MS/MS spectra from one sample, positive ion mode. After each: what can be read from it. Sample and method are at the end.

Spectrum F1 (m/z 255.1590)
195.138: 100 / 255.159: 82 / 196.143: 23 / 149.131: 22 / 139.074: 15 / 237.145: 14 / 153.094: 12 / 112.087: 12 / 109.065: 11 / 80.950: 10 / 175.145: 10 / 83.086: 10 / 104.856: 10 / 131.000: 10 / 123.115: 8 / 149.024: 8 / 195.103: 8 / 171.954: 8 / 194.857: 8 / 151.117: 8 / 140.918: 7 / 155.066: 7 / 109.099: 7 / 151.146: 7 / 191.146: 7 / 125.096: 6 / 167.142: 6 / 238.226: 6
Best ion formula, uncertain: C14H23O4+. It comes off at 5.0 min.
Peak formulas, by exact mass: 83.086 = C6H11+ (loss of C8H12O4); 109.065 = C7H9O+ (loss of C7H14O3); 125.096 = C8H13O+ (loss of C6H10O3); 195.138 = C12H19O2+ (loss of C2H4O2); 255.159 = C14H23O4+ (precursor)

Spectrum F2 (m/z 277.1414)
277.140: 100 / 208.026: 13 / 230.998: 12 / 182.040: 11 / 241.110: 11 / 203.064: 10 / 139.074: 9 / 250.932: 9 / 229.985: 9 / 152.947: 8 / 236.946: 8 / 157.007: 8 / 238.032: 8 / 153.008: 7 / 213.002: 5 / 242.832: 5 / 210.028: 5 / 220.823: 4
Best ion formula, uncertain: C14H22NaO4+. Another ion of the same compound would help confirm this. It comes off at 5.0 min.

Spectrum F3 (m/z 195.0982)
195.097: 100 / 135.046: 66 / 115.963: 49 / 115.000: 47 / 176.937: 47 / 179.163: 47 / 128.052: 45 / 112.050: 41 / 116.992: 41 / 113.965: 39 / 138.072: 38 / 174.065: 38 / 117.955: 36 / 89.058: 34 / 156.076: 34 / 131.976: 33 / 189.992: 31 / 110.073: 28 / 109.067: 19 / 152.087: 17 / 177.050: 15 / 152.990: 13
Fragments with one fitting formula: 156.076 C6H10N3O2+, 112.050 C4H6N3O+. It comes off at 5.0 min.

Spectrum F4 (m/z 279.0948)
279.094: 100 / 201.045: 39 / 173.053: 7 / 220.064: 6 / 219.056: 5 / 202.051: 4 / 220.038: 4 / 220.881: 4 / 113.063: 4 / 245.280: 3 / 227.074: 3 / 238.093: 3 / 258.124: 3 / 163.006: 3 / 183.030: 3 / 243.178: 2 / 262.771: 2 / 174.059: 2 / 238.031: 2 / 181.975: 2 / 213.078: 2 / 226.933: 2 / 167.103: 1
Best ion formula, uncertain: C18H16OP+. It comes off at 5.0 min.

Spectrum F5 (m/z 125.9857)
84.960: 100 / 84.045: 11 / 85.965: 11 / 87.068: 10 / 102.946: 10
Reads as inorganic or metal-containing ion. It comes off at 5.1 min.

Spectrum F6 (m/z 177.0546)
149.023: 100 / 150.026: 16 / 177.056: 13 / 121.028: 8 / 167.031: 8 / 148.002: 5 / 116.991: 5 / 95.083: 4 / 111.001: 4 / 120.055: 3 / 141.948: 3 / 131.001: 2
Ion formula C10H9O3+; adduct and structure open. A better scan would help confirm this. It comes off at 5.2 min.
Peak formulas, by exact mass: 121.028 = C7H5O2+ (loss of C3H4O); 149.023 = C8H5O3+ (loss of C2H4); 177.056 = C10H9O3+ (precursor)
Candidates for C10H10O4 [M+H-H2O]+, with the chance of each: Monoethyl phthalate, CCOC(=O)c1ccccc1C(=O)O: 0.32; none of these: 0.68

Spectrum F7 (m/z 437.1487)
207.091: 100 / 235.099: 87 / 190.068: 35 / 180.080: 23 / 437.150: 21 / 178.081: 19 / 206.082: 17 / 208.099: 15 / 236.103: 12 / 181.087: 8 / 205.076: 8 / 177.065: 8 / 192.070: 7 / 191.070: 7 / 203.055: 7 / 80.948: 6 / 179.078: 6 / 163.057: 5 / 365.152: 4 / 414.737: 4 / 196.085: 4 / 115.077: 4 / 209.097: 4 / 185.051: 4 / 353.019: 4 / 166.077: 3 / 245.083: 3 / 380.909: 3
Tentatively Losartan carboxylic acid, CCCCc1nc(Cl)c(C(=O)O)n1Cc1ccc(-c2ccccc2-c2nn[nH]n2)cc1 (C22H21ClN6O2, [M+H]+). Likely class: Benzene and substituted derivatives. It comes off at 5.3 min.
Peak formulas, by exact mass: 205.076 = C14H9N2+; 207.091 = C14H11N2+; 235.099 = C14H11N4+; 437.150 = C22H22ClN6O2+ (precursor)
Candidates for C22H21ClN6O2 [M+H]+, with the chance of each: Losartan carboxylic acid, CCCCc1nc(Cl)c(C(=O)O)n1Cc1ccc(-c2ccccc2-c2nn[nH]n2)cc1: 0.67; none of these: 0.33

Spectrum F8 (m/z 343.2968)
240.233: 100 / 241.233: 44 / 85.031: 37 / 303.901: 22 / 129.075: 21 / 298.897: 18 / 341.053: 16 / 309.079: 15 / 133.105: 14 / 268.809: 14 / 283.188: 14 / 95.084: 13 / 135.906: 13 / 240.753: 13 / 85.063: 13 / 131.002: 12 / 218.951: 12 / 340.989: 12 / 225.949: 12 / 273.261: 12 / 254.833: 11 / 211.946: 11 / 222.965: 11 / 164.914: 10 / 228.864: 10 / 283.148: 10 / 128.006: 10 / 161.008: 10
Best ion formula, uncertain: C19H39N2O3+. Much of the strong signal is not assigned to this ion. It comes off at 5.4 min.

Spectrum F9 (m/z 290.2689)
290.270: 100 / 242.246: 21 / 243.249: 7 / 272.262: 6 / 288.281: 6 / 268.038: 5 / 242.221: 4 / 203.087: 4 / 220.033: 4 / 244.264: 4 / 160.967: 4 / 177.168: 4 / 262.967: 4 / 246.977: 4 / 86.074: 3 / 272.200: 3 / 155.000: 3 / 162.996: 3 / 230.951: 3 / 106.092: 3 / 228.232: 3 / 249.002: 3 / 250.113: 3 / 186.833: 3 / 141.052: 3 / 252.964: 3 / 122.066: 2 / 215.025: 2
Best ion formula, uncertain: C16H36NO3+. It comes off at 5.5 min.

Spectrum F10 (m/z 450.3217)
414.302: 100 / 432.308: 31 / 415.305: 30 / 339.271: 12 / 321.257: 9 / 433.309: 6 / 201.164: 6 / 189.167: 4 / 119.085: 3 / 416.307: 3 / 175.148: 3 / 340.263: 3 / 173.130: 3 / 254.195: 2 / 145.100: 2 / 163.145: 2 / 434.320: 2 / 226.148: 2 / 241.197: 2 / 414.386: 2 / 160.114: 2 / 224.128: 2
Tentatively glycodeoxycholic acid, CC(CCC(=O)NCC(=O)O)C1CCC2C3CCC4CC(O)CCC4(C)C3CC(O)C12C (C26H43NO5, [M+H]+). Likely class: Steroids and steroid derivatives. A better scan would help confirm this. It comes off at 5.5 min.
Peak formulas, by exact mass: 201.164 = C15H21+; 321.257 = C24H33+ (loss of C2H11NO5); 414.302 = C26H40NO3+ (loss of 2 H2O)
Candidates for C26H43NO5 [M+H]+, with the chance of each: glycodeoxycholic acid, CC(CCC(=O)NCC(=O)O)C1CCC2C3CCC4CC(O)CCC4(C)C3CC(O)C12C: 0.52; Glycohyodeoxycholic acid, CC(CCC(=O)NCC(=O)O)C1CCC2C3CC(O)C4CC(O)CCC4(C)C3CCC12C: 0.07; none of these: 0.41

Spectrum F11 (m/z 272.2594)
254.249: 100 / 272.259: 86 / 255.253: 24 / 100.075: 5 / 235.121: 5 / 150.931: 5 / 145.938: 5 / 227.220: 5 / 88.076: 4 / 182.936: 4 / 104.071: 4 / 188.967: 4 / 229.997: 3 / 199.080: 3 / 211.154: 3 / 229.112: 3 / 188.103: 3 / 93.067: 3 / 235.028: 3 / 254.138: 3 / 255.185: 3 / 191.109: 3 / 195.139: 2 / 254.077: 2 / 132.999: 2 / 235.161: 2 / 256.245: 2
Likely formula C16H33NO2 ([M+H]+, ion C16H34NO2+). A better scan would help confirm this. It comes off at 5.5 min.
Peak formulas, by exact mass: 88.076 = C4H10NO+ (loss of C12H24O); 254.249 = C16H32NO+ (loss of H2O); 272.259 = C16H34NO2+ (precursor)

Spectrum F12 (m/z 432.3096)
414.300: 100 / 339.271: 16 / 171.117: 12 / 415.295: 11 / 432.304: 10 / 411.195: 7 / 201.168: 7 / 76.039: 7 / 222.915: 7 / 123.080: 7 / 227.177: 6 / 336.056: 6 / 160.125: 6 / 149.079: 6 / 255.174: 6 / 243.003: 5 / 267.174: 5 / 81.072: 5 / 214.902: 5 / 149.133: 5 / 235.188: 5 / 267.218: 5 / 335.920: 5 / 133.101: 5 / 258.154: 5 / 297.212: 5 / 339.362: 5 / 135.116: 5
Best ion formula, uncertain: C26H42NO4+. It comes off at 5.5 min.
Peak formulas, by exact mass: 76.039 = C2H6NO2+; 123.080 = C8H11O+; 133.101 = C10H13+; 149.133 = C11H17+; 171.117 = C13H15+; 255.174 = C18H23O+ (loss of C8H19NO3); 414.300 = C26H40NO3+ (loss of H2O)

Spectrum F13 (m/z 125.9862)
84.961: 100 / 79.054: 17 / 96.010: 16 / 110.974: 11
Reads as inorganic or metal-containing ion. It comes off at 5.7 min.

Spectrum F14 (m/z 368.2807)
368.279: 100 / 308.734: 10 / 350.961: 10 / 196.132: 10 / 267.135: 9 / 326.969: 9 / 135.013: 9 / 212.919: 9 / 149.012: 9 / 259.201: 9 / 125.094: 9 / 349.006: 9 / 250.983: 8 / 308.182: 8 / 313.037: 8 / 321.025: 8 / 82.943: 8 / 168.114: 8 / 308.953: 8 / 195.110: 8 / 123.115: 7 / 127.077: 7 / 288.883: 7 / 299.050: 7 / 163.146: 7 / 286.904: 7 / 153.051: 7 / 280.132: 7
Best ion formula, uncertain: C21H38NO4+. A better scan would help confirm this. It comes off at 5.8 min.

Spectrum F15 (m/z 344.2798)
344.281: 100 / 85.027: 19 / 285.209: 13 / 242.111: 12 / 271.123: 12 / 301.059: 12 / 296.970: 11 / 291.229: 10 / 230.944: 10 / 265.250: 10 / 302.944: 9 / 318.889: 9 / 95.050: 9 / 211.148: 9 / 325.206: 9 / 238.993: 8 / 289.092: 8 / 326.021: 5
Ion formula C19H38NO4+; adduct and structure open. A better scan would help confirm this. It comes off at 5.9 min.

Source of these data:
Mass spectrometer: maXis 4G
Run type: blank
Study: Nobel twin study blood plasma
Accession: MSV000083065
